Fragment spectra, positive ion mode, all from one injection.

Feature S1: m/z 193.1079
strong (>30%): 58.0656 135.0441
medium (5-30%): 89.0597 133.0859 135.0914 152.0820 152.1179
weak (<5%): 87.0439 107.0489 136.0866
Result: Best ion formula, uncertain: C9H13N4O+. This ion alone may not settle the call. RT = 350 s

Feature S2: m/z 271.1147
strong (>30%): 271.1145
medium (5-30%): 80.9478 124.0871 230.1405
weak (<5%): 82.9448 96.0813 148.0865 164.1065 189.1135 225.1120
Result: Likely inorganic or metal-containing ion. This scan alone may not settle the call. RT = 350 s

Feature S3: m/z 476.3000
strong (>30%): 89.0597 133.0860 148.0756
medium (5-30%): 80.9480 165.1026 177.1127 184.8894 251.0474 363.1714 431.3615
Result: Best ion formula, uncertain: C28H44O4P+. The selected precursor is its M+1 isotope peak. RT = 350 s

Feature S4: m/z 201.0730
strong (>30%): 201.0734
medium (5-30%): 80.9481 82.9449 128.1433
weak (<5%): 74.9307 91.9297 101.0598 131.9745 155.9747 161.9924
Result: Likely inorganic or metal-containing ion. This scan alone may not settle the call. RT = 352 s

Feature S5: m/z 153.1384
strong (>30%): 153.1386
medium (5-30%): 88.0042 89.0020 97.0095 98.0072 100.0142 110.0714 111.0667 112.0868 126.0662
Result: Best ion formula, uncertain: C9H17N2+. This scan alone may not settle the call. RT = 352 s

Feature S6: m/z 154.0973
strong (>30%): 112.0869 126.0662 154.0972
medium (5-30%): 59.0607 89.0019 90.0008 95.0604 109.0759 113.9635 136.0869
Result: Likely formula C7H11N3O ([M+H]+, ion C7H12N3O+). RT = 353 s.
Ranked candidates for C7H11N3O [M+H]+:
  N-Acetylhistamine, CC(=O)NCCc1c[nH]cn1 0.24
  other 0.76
Peak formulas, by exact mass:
  m/z 59.0607 C2H7N2+ loss of C5H5NO
  m/z 95.0604 C5H7N2+ loss of C2H5NO
  m/z 109.0759 C6H9N2+ loss of CH3NO
  m/z 112.0869 C5H10N3+ loss of C2H2O
  m/z 126.0662 C5H8N3O+ loss of C2H4
  m/z 136.0869 C7H10N3+ loss of H2O
  m/z 154.0972 C7H12N3O+ precursor

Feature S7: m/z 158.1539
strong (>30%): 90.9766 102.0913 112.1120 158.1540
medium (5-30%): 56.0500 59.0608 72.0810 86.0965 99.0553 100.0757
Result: Likely formula C9H19NO ([M+H]+, ion C9H20NO+). RT = 353 s.
Peak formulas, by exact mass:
  m/z 56.0500 C3H6N+
  m/z 72.0810 C4H10N+ loss of C5H10O
  m/z 86.0965 C5H12N+ loss of C4H8O
  m/z 100.0757 C5H10NO+ loss of C4H10
  m/z 102.0913 C5H12NO+ loss of C4H8
  m/z 112.1120 C7H14N+ loss of C2H6O
  m/z 158.1540 C9H20NO+ precursor

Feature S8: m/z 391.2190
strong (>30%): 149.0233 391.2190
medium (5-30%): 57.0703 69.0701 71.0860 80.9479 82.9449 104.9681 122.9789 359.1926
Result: Small ions: 71.0860 C5H11+, 69.0701 C5H9+, 57.0703 C4H9+. No formula scored well. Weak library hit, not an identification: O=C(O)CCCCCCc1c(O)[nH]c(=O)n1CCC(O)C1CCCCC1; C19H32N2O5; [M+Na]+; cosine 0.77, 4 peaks. RT = 353 s

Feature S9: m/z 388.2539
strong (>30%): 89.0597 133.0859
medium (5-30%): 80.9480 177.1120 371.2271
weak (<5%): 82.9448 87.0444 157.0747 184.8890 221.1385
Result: Likely Octaethylene glycol, OCCOCCOCCOCCOCCOCCOCCOCCO (C16H34O9, [M+NH4]+). Class: Organooxygen compounds. RT = 353 s.
Ranked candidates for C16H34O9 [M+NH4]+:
  Octaethylene glycol, OCCOCCOCCOCCOCCOCCOCCOCCO 0.77
  other 0.23
Peak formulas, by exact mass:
  m/z 87.0444 C4H7O2+
  m/z 89.0597 C4H9O2+ (*CCOCCO)
  m/z 133.0859 C6H13O3+ (*CCOCCOCCO)
  m/z 177.1120 C8H17O4+ (*CCOCCOCCOCCO)
  m/z 371.2271 C16H35O9+ loss of NH3

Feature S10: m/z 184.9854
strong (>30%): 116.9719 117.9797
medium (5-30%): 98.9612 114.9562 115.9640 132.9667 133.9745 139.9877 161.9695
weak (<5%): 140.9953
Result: Likely inorganic or metal-containing ion. RT = 354 s

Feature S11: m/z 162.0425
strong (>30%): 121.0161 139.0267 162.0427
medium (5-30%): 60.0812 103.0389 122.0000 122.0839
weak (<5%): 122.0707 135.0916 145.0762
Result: Probably not a sample metabolite as such: calcium adduct ion, CaC2H10N4O2+. RT = 354 s

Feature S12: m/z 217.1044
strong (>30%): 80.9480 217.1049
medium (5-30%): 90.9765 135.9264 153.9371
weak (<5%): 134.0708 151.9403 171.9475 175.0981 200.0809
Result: Likely inorganic or metal-containing ion. RT = 355 s

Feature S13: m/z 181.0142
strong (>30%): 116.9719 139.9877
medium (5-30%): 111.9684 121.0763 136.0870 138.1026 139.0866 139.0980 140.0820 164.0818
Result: Probably not a sample metabolite as such: nickel adduct ion, NiC6H9N3+. RT = 355 s

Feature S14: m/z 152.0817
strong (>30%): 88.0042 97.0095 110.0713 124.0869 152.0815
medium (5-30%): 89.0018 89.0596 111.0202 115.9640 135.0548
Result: Best ion formula, uncertain: C7H10N3O+. RT = 357 s

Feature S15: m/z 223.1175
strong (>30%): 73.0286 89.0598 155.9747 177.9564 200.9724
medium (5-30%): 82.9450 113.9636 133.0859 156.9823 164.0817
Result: Likely formula C9H18O6 ([M+H]+, ion C9H19O6+). Much of the strong signal is not assigned to this ion. RT = 357 s

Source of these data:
Source given for the study: environmental samples
MS platform: Q Exactive
Preparation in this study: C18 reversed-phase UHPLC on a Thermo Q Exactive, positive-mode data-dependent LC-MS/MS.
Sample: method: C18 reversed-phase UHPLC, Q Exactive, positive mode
Data set: EMP 500 Metabolomics
